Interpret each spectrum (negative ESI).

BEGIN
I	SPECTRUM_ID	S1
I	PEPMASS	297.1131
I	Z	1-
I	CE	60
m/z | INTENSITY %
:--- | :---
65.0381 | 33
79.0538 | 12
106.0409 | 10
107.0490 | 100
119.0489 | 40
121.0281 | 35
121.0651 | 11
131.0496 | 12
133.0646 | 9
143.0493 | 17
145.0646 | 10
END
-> Tentatively Enterolactone, O=C1OCC(Cc2cccc(O)c2)C1Cc1cccc(O)c1 (C18H18O4, [M-H]-). RT = 4.3 min

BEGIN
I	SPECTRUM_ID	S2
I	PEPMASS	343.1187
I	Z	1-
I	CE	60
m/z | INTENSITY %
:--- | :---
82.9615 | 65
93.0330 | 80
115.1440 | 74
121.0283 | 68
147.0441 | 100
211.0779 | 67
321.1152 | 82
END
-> Ion formula probably C19H19O6-. Much of the strong signal is not assigned to this ion. RT = 4.2 min

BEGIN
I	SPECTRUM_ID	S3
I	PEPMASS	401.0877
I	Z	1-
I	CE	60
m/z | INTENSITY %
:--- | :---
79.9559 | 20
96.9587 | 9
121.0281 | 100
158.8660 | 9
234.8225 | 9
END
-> Ion formula probably C20H17O9-. A better scan would help confirm this. RT = 4.3 min

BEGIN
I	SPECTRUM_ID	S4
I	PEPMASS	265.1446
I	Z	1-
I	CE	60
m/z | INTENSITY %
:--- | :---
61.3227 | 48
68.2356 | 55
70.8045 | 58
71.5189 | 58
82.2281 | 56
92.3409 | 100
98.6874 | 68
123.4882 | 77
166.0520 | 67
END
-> Ion formula probably C15H21O4-. A better scan would help confirm this. Much of the strong signal is not assigned to this ion. RT = 4.3 min

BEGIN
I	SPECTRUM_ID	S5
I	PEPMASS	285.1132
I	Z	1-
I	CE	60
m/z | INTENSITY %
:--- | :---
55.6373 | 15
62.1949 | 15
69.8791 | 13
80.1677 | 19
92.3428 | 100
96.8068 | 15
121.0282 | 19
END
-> Ion formula probably C17H17O4-. A better scan would help confirm this. Much of the strong signal is not assigned to this ion. RT = 4.1 min

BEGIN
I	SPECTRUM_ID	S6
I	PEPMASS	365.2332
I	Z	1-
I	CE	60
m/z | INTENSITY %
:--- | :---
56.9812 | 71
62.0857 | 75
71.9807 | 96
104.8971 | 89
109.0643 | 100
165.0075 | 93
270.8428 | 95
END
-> Ion formula probably C21H33O5-. A better scan would help confirm this. Much of the strong signal is not assigned to this ion. RT = 4.3 min

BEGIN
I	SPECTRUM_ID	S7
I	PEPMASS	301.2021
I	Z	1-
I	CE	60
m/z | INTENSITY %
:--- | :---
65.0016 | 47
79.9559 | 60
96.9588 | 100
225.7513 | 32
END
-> Composition C16H29O5-; not identified further. Much of the strong signal is not assigned to this ion. RT = 4.3 min

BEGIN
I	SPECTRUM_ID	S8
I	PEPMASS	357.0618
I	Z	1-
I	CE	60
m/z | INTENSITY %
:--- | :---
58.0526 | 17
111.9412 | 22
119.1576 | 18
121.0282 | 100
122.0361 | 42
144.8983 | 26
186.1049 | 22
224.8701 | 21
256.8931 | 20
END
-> Ion formula probably C18H13O8-. Much of the strong signal is not assigned to this ion. RT = 4.3 min

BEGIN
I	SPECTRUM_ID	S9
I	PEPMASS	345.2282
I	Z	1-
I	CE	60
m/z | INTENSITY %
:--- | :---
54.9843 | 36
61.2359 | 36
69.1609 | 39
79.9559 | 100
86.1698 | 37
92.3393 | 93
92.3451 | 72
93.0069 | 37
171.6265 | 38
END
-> Ion formula probably C18H33O6-. A better scan would help confirm this. Much of the strong signal is not assigned to this ion. RT = 4.2 min

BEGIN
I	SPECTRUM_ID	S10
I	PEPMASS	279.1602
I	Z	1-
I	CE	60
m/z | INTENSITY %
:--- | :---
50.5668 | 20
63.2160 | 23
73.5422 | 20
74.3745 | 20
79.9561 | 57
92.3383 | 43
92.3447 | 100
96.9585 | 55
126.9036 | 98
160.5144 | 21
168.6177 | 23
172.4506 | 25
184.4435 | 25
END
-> Ion formula probably C16H23O4-. Much of the strong signal is not assigned to this ion. RT = 4.2 min

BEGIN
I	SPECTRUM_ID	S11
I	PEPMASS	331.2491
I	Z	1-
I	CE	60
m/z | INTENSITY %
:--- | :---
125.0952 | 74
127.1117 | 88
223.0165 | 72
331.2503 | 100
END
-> Ion formula probably C18H35O5-. RT = 4.1 min

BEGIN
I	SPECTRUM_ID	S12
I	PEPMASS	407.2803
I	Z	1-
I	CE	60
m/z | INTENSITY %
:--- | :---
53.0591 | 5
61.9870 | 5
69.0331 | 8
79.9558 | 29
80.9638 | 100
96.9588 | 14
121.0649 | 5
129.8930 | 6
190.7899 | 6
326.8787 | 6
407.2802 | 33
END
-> Ion formula probably C24H39O5-. A better scan would help confirm this. Much of the strong signal is not assigned to this ion. RT = 4.1 min

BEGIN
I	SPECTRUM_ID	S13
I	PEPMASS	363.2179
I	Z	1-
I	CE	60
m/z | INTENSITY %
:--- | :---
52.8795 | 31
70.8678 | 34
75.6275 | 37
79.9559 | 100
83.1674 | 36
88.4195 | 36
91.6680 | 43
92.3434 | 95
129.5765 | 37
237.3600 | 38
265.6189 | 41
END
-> Composition C21H31O5-; not identified further. A better scan would help confirm this. Much of the strong signal is not assigned to this ion. RT = 4.1 min

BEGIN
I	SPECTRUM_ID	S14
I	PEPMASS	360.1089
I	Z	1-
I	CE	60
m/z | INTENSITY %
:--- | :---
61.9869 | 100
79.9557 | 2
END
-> Ion formula probably C18H18NO7-. A better scan would help confirm this. RT = 4.4 min

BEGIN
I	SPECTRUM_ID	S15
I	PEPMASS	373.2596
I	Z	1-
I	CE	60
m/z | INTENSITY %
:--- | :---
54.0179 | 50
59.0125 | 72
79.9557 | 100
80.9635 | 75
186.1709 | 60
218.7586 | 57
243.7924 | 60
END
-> Ion formula probably C20H37O6-. A better scan would help confirm this. Much of the strong signal is not assigned to this ion. RT = 4.2 min

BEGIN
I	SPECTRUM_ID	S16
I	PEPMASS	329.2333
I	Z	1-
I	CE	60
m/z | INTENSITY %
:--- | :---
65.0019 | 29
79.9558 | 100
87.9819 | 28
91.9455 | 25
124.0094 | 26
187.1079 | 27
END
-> Ion formula probably C18H33O5-. A better scan would help confirm this. Much of the strong signal is not assigned to this ion. RT = 4.3 min

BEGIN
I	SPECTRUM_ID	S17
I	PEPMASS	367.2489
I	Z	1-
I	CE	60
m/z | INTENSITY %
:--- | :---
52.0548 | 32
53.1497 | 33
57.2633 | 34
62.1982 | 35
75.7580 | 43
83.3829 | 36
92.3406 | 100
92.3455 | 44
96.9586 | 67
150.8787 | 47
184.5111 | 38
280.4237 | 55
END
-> Ion formula probably C21H35O5-. Much of the strong signal is not assigned to this ion. RT = 4.2 min

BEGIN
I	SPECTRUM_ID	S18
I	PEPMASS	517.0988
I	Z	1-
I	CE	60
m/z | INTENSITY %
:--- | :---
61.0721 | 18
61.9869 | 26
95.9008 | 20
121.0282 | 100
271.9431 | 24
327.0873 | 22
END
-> Ion formula probably C24H21O13-. A better scan would help confirm this. RT = 4.2 min

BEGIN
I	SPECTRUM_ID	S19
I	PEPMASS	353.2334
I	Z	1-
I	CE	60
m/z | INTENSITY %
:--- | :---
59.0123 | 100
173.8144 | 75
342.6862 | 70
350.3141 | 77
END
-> Ion formula probably C20H33O5-. Much of the strong signal is not assigned to this ion. RT = 4.2 min

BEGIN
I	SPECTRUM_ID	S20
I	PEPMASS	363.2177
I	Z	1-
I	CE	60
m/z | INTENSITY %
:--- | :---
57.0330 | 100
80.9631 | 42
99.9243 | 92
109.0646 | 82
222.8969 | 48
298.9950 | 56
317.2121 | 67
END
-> Ion formula probably C21H31O5-. Much of the strong signal is not assigned to this ion. RT = 4.3 min

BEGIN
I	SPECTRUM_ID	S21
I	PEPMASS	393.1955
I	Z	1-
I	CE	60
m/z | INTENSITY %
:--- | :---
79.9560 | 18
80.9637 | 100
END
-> Ion formula probably C18H33O7S-. A better scan would help confirm this. RT = 4.3 min

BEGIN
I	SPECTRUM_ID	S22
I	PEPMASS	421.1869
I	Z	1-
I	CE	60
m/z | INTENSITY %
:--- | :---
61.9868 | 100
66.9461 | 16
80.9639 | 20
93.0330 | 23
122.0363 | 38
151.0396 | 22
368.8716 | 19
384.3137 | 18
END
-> Ion formula probably C22H29O8-. A better scan would help confirm this. Much of the strong signal is not assigned to this ion. RT = 4.3 min

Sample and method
Source: Rattus norvegicus
MS platform: Thermo Q Exactive Orbitrap
Time: 2 weeks
Health: CCl4-induced liver fibrosis
Treatment: normal saline (CCl4 model control)
Material: feces
Run details: sample source: normal saline
Title: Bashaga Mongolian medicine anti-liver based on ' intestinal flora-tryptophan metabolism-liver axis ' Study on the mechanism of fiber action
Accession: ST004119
